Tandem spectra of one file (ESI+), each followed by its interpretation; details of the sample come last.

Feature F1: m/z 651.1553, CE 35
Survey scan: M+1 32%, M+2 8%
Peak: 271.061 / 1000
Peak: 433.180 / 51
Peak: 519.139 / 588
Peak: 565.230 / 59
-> The ion is C29H31O17+. A better scan would help confirm this. (p = 0.98). RT 48.6 min.
Peak formulas, by exact mass: 271.061 C15H11O5+

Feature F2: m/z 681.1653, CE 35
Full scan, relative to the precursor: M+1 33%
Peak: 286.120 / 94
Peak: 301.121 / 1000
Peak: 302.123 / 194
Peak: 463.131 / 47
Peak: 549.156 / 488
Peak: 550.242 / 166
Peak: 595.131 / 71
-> Best ion formula, uncertain: C30H33O18+. A better scan would help confirm this. RT 48.8 min.

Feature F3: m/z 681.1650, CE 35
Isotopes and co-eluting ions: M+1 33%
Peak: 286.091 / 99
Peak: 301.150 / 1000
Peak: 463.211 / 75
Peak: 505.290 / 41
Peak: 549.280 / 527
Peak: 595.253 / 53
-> Best ion formula, uncertain: C30H33O18+. A better scan would help confirm this. RT 48.8 min.

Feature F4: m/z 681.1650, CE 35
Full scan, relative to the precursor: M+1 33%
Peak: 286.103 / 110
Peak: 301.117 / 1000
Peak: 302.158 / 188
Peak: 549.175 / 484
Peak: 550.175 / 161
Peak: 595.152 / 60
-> Best ion formula, uncertain: C30H33O18+. A better scan would help confirm this. Some main peaks are unassigned, so the spectrum may be mixed. RT 48.8 min.

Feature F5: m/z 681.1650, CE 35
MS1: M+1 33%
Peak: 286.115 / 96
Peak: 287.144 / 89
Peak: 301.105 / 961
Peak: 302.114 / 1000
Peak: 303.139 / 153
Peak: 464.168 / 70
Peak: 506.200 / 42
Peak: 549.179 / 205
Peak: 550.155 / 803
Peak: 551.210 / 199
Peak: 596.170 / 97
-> Best ion formula, uncertain: C30H33O18+. A better scan would help confirm this. RT 48.8 min.

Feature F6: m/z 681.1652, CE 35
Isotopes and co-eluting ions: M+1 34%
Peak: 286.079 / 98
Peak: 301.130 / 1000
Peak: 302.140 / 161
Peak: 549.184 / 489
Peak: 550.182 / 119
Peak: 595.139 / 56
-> Best ion formula, uncertain: C30H33O18+. A better scan would help confirm this. RT 48.9 min.

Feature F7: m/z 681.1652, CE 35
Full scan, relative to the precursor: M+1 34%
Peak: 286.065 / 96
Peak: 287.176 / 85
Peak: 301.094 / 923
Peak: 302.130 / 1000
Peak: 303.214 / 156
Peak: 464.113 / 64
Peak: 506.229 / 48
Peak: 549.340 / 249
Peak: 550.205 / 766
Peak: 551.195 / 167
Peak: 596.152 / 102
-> Best ion formula, uncertain: C30H33O18+. A better scan would help confirm this. RT 48.9 min.

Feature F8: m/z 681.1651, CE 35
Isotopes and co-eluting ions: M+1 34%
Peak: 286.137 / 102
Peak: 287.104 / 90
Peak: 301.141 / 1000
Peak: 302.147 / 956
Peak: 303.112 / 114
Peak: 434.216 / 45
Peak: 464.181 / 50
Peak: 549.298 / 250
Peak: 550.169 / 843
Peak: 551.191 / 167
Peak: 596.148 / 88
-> Best ion formula, uncertain: C30H33O18+. A better scan would help confirm this. RT 49.0 min.

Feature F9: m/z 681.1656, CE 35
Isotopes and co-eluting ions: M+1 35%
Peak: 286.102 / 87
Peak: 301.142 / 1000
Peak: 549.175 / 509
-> Likely formula C30H32O18 ([M+H]+, ion C30H33O18+). A better scan would help confirm this. (p = 0.70). RT 49.2 min.
Peak formulas, by exact mass: 301.142 C18H21O4+
Candidates for C30H32O18 [M+H]+, with the chance of each: Chrysoeriol 7-O-(6''-malonyl-apiosyl-glucoside), COc1cc(-c2cc(=O)c3c(O)cc(OC4OC(COC(=O)CC(=O)O)C(O)C(O)C4OC4OCC(O)(CO)C4O)cc3o2)ccc1O, p=10% | none of these, p=90%

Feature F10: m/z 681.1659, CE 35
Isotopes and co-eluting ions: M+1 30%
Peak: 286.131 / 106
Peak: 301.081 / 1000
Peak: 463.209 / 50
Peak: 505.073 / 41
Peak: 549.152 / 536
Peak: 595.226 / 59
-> Best ion formula, uncertain: C30H33O18+. A better scan would help confirm this. Some main peaks are unassigned, so the spectrum may be mixed. RT 49.3 min.

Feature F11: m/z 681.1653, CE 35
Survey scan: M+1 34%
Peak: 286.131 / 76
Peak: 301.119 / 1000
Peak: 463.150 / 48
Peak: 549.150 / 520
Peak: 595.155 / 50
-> Best ion formula, uncertain: C30H33O18+. A better scan would help confirm this. RT 49.3 min.

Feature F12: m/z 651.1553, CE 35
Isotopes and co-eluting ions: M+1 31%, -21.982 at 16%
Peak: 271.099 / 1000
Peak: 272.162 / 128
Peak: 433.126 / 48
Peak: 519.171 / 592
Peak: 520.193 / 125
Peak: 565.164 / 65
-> Tentative formulas, best first: C21H37N2O17P2+ 0.13. RT 49.4 min.

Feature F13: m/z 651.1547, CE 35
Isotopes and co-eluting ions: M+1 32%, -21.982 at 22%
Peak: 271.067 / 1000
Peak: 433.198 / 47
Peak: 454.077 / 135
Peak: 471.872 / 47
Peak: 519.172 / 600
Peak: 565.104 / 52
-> The ion is C29H31O17+. A better scan would help confirm this. (p = 0.98). RT 49.7 min.
Peak formulas, by exact mass: 271.067 C8H15O10+

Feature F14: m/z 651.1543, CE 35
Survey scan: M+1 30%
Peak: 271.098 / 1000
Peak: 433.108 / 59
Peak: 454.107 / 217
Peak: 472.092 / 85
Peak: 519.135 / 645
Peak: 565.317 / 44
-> The ion is C29H31O17+. A better scan would help confirm this. (p = 0.98). RT 49.8 min.
Peak formulas, by exact mass: 271.098 C16H15O4+ | 519.135 C21H27O15+

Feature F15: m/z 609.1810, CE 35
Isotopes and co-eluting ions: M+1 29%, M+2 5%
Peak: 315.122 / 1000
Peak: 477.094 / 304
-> Best ion formula, uncertain: C28H33O15+. (p = 0.72). RT 49.8 min.
Peak formulas, by exact mass: 315.122 C18H19O5+

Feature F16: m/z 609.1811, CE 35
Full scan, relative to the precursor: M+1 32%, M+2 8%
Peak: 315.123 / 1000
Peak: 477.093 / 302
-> Best ion formula, uncertain: C28H33O15+. A better scan would help confirm this. (p = 0.83). RT 49.8 min.
Peak formulas, by exact mass: 315.123 C18H19O5+

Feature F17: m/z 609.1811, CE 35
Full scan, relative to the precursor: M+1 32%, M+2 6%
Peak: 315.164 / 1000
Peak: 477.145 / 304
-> Best ion formula, uncertain: C28H33O15+. RT 49.9 min.

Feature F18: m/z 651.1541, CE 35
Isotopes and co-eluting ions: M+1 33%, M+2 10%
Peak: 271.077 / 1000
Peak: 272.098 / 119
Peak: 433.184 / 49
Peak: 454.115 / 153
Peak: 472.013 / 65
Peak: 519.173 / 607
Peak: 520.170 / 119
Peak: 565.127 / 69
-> The ion is C29H31O17+. A better scan would help confirm this. RT 49.9 min.

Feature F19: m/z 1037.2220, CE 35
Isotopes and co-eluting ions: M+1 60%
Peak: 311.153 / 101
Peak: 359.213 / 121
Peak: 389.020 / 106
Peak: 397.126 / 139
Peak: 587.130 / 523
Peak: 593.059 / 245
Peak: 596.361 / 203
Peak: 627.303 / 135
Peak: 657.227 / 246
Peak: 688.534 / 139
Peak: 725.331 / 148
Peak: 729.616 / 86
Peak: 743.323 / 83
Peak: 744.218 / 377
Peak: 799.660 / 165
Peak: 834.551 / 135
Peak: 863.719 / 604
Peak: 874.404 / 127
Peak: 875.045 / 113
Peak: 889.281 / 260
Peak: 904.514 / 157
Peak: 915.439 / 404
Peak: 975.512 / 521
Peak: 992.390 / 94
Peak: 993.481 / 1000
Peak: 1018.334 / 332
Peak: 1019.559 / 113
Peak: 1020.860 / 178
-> Best ion formula, uncertain: C48H45O26+. A better scan would help confirm this. Some main peaks are unassigned, so the spectrum may be mixed. RT 50.0 min.

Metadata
Listed for the study as a whole: Petroselinum crispum, blank sample
MS platform: LTQ-FT (Thermo Fisher Scientific)
Sample metadata: cultivar: Paramount; organism: Petroselinum crispum; tissue: root; treatment: cultivation shelf grown
Data set: LC-MS analysis of parsley
